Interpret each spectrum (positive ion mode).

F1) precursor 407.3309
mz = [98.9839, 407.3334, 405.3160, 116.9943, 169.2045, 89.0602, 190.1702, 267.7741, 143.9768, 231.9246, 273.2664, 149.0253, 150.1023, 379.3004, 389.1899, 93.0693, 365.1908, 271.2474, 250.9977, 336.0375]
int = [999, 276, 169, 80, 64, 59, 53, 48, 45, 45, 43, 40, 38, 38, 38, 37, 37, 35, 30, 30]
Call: Ion formula probably C22H48O4P+. A better scan would help confirm this. Eluted at 8.4 min.
Peak assignments: 98.9839 H4O4P+

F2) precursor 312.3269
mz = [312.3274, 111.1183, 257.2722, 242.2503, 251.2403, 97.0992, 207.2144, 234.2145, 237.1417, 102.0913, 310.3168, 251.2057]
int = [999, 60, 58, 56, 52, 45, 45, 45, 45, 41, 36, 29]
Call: Ion formula probably C20H42NO+. Eluted at 8.3 min.

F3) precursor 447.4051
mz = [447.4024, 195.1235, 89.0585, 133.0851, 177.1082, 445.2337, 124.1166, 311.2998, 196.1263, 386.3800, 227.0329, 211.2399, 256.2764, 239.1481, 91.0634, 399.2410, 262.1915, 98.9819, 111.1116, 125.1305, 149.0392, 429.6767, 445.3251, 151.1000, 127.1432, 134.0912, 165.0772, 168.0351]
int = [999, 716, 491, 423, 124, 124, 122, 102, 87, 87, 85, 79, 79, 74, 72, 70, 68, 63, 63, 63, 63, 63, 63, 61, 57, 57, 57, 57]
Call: Ion formula probably C26H55O5+. Eluted at 8.5 min.
Structure candidates for C26H54O5 [M+H]+, most likely first: 2-[2-[2-(2-octadecoxyethoxy)ethoxy]ethoxy]ethanol, CCCCCCCCCCCCCCCCCCOCCOCCOCCOCCO (0.31); other (0.69)
Peak assignments: 447.4024 precursor; 195.1235 C8H19O5+

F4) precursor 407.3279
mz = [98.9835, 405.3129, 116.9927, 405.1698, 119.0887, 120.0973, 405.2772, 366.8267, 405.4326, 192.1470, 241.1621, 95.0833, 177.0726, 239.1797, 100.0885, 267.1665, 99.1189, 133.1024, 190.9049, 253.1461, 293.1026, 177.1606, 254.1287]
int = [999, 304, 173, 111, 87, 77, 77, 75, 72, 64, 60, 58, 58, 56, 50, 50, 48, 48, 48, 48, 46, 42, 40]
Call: Ion formula probably C22H48O4P+. Likely class: Organic phosphoric acids and derivatives. Eluted at 8.4 min.
Structure candidates for C22H47O4P [M+H]+, most likely first: docosyl dihydrogen phosphate, CCCCCCCCCCCCCCCCCCCCCCOP(=O)(O)O (0.17); other (0.83)
Peak assignments: 98.9835 H4O4P+

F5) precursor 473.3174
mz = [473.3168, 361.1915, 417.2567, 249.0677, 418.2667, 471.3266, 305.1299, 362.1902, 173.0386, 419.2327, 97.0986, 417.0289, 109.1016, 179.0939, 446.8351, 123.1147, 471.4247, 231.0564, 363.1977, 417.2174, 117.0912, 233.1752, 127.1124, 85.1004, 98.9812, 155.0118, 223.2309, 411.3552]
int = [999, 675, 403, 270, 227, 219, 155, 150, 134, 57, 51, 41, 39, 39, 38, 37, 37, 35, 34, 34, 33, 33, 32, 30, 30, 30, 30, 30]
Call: Ion C29H46O3P+, likely [M+H]+ of C29H45O3P; structure open. Likely class: Benzene and substituted derivatives. Eluted at 8.4 min.
Structure candidates for C29H45O3P [M+H]+, most likely first: CC(C)(C)c1ccc(OP(C)(=O)Oc2ccc(C(C)(C)C)cc2C(C)(C)C)c(C(C)(C)C)c1 (0.25); bis(2,4-ditert-butylphenyl) methyl phosphite, COP(Oc1ccc(C(C)(C)C)cc1C(C)(C)C)Oc1ccc(C(C)(C)C)cc1C(C)(C)C (0.14); Cc1cc(C(C)(C)C)c(OP(O)Oc2ccc(C(C)(C)C)cc2C(C)(C)C)c(C(C)(C)C)c1 (0.11); other (0.50)
Peak assignments: 473.3168 precursor; 417.2567 C25H38O3P+ (C4H8 lost); 361.1915 C21H30O3P+ (C8H16 lost); 305.1299 C17H22O3P+ (C12H24 lost); 109.1016 C8H13+; 85.1004 C6H13+

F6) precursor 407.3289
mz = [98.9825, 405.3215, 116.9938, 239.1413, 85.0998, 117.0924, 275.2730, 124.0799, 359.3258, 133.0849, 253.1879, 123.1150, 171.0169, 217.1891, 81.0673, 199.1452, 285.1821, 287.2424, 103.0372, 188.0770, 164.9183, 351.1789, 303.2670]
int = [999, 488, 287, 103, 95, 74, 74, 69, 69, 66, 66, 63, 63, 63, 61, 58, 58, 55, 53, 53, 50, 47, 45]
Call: Ion formula probably C22H48O4P+. A better scan would help confirm this. Much of the strong signal is not assigned to this ion. Eluted at 8.4 min.

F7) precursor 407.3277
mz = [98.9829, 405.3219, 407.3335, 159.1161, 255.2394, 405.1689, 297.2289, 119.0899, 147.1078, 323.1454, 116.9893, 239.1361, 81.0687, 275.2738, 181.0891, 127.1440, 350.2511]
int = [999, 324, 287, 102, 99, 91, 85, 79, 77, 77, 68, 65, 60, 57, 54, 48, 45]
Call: Ion formula probably C22H48O4P+. A better scan would help confirm this. Eluted at 8.4 min.

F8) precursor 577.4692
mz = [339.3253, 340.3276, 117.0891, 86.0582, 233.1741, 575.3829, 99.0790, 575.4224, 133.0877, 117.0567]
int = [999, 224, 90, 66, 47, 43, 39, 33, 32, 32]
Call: Ion formula probably C32H65O8+. A better scan would help confirm this. Eluted at 8.6 min.
Structure candidates for C32H64O8 [M+H]+, most likely first: CCCCCCCCCCCCCCCCCC(=O)OCCCCOCCOCCOCCOCCOCCO (0.10); CCCCCCCCC=CCCCCCCCCOCCOCCOCCOCCOCCOCCOCCO (0.03); other (0.87)
Peak assignments: 339.3253 C22H43O2+; 233.1741 C12H25O4+

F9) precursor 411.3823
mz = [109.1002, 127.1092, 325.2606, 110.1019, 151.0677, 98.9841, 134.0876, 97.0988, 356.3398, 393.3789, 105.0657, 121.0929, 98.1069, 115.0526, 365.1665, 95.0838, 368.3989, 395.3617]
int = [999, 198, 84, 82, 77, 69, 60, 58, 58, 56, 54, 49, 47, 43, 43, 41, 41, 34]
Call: Ion C26H51O3+, likely [M+H]+ of C26H50O3; structure open. A better scan would help confirm this. Eluted at 8.4 min.
Structure candidates for C26H50O3 [M+H]+, most likely first: 4-(oxolan-2-yl)butan-2-yl octadecanoate, CCCCCCCCCCCCCCCCCC(=O)OC(C)CCC1CCCO1 (0.13); other (0.87)
Peak assignments: 109.1002 C8H13+

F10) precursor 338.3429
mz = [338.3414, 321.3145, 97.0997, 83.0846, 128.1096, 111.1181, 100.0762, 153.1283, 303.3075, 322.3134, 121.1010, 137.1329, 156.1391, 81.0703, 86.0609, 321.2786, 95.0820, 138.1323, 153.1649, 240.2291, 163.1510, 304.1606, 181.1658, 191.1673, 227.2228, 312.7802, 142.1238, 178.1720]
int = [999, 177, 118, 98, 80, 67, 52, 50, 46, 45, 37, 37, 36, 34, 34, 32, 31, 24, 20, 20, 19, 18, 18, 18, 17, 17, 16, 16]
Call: Composition C22H44NO+; not identified further. A better scan would help confirm this. Eluted at 8.3 min.

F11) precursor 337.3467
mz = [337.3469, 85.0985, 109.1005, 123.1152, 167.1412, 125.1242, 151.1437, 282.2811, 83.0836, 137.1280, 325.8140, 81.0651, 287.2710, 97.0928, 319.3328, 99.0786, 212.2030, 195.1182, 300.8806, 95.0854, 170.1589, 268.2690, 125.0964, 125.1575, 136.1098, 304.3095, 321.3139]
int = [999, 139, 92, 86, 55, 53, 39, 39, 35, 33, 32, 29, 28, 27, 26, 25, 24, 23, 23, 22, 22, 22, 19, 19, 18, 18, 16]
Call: Composition C23H45O+; not identified further. A better scan would help confirm this. Eluted at 8.6 min.

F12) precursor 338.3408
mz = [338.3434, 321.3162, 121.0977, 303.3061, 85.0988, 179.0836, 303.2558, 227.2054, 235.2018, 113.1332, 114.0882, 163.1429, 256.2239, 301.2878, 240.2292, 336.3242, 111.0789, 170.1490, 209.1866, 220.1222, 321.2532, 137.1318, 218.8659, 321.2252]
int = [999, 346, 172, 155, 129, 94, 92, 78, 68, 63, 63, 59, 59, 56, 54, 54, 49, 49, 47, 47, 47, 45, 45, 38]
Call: Composition C22H44NO+; not identified further. Eluted at 8.3 min.

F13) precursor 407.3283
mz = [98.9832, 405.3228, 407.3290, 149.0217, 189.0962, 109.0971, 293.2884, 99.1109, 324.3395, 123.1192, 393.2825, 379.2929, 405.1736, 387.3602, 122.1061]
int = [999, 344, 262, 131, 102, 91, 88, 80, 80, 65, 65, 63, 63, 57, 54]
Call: Ion formula probably C22H48O4P+. Likely class: Organic phosphoric acids and derivatives. Eluted at 8.4 min.
Structure candidates for C22H47O4P [M+H]+, most likely first: docosyl dihydrogen phosphate, CCCCCCCCCCCCCCCCCCCCCCOP(=O)(O)O (0.11); bis(7-methyldecyl) hydrogen phosphate, CCCC(C)CCCCCCOP(=O)(O)OCCCCCCC(C)CCC (0.05); diundecyl hydrogen phosphate, CCCCCCCCCCCOP(=O)(O)OCCCCCCCCCCC (0.04); tert-butyl octadecyl hydrogen phosphate, CCCCCCCCCCCCCCCCCCOP(=O)(O)OC(C)(C)C (0.03); other (0.77)
Peak assignments: 98.9832 H4O4P+

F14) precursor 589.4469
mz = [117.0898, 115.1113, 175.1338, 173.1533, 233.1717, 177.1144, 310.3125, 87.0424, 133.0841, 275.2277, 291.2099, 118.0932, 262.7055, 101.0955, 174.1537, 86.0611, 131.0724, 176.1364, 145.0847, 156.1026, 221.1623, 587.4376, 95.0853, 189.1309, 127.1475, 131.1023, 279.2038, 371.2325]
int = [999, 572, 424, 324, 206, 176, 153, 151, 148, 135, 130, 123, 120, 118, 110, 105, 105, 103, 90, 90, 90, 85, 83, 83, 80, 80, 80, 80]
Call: Ion formula probably C36H61O6+. A better scan would help confirm this. Eluted at 8.6 min.
Peak assignments: 291.2099 C22H27+; 173.1533 C10H21O2+; 145.0847 C7H13O3+; 127.1475 C9H19+; 117.0898 C6H13O2+; 115.1113 C7H15O+; 101.0955 C6H13O+; 95.0853 C7H11+

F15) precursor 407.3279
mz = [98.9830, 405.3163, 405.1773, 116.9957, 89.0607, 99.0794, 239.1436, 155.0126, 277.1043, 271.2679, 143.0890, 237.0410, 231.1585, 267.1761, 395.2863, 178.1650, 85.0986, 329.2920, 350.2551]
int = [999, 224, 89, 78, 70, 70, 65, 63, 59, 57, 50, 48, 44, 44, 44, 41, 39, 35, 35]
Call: Ion formula probably C22H48O4P+. A better scan would help confirm this. Eluted at 8.4 min.
Peak assignments: 99.0794 C6H11O+; 98.9830 H4O4P+

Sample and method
Source: Homo sapiens
Acquired on: maXis
Study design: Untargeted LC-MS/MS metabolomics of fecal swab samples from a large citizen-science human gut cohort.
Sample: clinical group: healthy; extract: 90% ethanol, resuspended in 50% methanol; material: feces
Dataset: AmericanGut3K dataset
Accession: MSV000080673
